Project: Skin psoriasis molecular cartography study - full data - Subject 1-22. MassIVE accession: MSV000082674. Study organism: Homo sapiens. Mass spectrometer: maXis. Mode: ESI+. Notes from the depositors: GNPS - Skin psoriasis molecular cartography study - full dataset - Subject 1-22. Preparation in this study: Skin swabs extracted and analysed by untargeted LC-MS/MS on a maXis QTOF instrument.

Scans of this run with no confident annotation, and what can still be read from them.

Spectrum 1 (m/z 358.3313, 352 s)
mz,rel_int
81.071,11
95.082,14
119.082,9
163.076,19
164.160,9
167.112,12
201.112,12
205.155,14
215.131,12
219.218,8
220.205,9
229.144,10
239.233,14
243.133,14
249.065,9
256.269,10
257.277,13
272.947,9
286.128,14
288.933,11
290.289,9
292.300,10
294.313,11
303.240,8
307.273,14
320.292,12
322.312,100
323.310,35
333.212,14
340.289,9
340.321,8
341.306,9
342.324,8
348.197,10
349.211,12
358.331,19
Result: The ion is C21H44NO3+. Much of the strong signal is not assigned to this ion.

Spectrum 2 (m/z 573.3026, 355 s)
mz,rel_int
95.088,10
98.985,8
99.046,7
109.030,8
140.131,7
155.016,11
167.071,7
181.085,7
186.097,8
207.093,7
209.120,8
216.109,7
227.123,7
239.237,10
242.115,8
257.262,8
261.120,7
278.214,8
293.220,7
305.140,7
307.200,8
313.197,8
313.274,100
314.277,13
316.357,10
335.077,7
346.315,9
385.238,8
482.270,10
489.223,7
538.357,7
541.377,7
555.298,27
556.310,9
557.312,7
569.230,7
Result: Tentatively the lipid LPI 16:0 (C25H49O12P, [M+H]+).
Annotated peaks: 98.985 H4O4P+; 167.071 C9H11O3+; 181.085 C10H13O3+; 239.237 C16H31O+; 305.140 C17H21O5+; 313.197 C24H25+; 313.274 C19H37O3+; 489.223 C23H38O9P+ (C2H12O3 lost)

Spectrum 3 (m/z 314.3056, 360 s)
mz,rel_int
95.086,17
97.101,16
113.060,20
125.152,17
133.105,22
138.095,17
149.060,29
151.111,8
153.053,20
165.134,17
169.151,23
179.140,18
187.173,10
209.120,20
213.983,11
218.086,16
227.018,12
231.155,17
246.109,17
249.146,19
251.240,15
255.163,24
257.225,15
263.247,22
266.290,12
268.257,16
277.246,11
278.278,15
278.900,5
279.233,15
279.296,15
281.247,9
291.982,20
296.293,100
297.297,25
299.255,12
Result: The ion is C19H40NO2+. Much of the strong signal is not assigned to this ion.

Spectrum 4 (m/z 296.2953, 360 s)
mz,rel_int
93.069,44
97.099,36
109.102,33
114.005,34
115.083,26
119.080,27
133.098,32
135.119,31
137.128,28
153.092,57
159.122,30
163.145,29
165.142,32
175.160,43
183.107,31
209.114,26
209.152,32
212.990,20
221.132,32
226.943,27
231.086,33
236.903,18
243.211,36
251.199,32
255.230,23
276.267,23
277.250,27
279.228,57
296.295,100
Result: Tentative composition C19H38NO+. A better scan would help confirm this. Much of the strong signal is not assigned to this ion.

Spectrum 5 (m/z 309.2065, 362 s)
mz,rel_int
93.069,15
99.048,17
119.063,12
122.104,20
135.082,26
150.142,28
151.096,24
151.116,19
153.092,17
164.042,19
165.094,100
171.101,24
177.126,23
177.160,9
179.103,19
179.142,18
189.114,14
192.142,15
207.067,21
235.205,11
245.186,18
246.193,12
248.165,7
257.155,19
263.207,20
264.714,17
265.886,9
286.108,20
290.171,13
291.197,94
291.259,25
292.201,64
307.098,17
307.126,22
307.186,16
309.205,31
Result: Tentative composition C18H29O4+. Much of the strong signal is not assigned to this ion.

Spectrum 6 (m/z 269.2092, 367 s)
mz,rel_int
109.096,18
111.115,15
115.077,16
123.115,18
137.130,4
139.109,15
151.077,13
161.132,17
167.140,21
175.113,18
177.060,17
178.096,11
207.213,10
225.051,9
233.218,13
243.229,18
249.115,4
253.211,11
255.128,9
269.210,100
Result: The ion is C16H29O3+. A better scan would help confirm this. Much of the strong signal is not assigned to this ion.

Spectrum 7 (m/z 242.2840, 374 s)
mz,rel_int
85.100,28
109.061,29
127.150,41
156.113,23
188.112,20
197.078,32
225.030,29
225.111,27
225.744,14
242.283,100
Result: The ion is C16H36N+. Much of the strong signal is not assigned to this ion.

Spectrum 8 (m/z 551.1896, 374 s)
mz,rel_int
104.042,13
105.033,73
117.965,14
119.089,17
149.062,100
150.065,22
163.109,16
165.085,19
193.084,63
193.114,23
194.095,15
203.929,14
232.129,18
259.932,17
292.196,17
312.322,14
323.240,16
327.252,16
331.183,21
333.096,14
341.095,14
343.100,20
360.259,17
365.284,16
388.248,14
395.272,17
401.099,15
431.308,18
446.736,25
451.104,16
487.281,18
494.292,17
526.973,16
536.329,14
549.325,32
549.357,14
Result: The ion is C30H31O10+. A better scan would help confirm this. Much of the strong signal is not assigned to this ion.

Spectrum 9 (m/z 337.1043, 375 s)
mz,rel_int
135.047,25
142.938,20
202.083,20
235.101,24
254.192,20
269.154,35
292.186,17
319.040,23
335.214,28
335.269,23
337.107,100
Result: The ion is C18H18NaO5+. This ion alone may not settle the call. Much of the strong signal is not assigned to this ion.

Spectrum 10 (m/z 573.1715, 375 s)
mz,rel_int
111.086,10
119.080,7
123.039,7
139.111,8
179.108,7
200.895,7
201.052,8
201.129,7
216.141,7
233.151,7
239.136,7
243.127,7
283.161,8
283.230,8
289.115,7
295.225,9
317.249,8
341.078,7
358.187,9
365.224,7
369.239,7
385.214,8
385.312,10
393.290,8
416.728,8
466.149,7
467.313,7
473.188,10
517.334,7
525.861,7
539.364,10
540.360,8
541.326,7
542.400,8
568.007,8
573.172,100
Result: The ion is C30H30NaO10+. This ion alone may not settle the call.

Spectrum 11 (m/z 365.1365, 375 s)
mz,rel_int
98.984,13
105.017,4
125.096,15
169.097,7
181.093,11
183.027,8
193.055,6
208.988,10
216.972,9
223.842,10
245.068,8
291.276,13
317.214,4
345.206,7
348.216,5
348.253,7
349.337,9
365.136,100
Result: Tentative composition C20H22NaO5+. A better scan would help confirm this.

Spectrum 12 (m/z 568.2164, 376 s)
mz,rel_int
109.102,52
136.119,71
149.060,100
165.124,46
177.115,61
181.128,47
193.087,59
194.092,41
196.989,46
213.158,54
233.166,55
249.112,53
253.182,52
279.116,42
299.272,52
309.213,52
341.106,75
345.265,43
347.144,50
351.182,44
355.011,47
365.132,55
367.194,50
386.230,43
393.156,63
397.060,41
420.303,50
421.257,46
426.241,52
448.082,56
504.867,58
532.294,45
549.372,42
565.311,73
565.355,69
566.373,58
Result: The ion is C30H34NO10+. A better scan would help confirm this.

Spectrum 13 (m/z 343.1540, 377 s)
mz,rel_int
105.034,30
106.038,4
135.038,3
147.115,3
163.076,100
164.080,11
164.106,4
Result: Tentatively Di(propylene glycol) dibenzoate, CC(COCC(C)OC(=O)c1ccccc1)OC(=O)c1ccccc1 (C20H22O5, [M+H]+). A better scan would help confirm this.
Chance of each structure for C20H22O5 [M+H]+: Di(propylene glycol) dibenzoate, CC(COCC(C)OC(=O)c1ccccc1)OC(=O)c1ccccc1 (0.50); 3-(3-benzoyloxypropoxy)propyl benzoate, O=C(OCCCOCCCOC(=O)c1ccccc1)c1ccccc1 (0.06); 2-(2-benzoyloxypropoxy)propyl benzoate, CC(COC(=O)c1ccccc1)OCC(C)OC(=O)c1ccccc1 (0.06); other (0.38)
Annotated peaks: 105.034 C7H5O+; 163.076 C10H11O2+

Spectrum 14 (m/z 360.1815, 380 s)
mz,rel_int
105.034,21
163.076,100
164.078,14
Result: Tentatively Di(propylene glycol) dibenzoate, CC(COCC(C)OC(=O)c1ccccc1)OC(=O)c1ccccc1 (C20H22O5, [M+NH4]+).
Chance of each structure for C20H22O5 [M+NH4]+: Di(propylene glycol) dibenzoate, CC(COCC(C)OC(=O)c1ccccc1)OC(=O)c1ccccc1 (0.63); 2-(2-benzoyloxypropoxy)propyl benzoate, CC(COC(=O)c1ccccc1)OCC(C)OC(=O)c1ccccc1 (0.14); 2-(1-benzoyloxypropan-2-yloxy)propyl benzoate, CC(COC(=O)c1ccccc1)OC(C)COC(=O)c1ccccc1 (0.06); 3-(3-benzoyloxypropoxy)propyl benzoate, O=C(OCCCOCCCOC(=O)c1ccccc1)c1ccccc1 (0.04); other (0.13)
Annotated peaks: 105.034 C7H5O+; 163.076 C10H11O2+

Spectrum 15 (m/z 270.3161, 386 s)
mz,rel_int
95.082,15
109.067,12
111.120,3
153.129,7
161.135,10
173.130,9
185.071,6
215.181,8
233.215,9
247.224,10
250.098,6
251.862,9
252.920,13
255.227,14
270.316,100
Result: Tentative composition C18H40N+. A better scan would help confirm this.

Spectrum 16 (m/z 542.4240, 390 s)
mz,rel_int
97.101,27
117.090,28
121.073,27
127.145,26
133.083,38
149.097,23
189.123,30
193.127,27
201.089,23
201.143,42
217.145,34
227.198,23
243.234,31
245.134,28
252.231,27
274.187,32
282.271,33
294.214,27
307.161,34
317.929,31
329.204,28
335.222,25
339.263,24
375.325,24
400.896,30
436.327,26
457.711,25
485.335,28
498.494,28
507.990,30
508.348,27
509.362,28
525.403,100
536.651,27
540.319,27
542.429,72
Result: The ion is C27H60NO9+. A better scan would help confirm this. Much of the strong signal is not assigned to this ion.
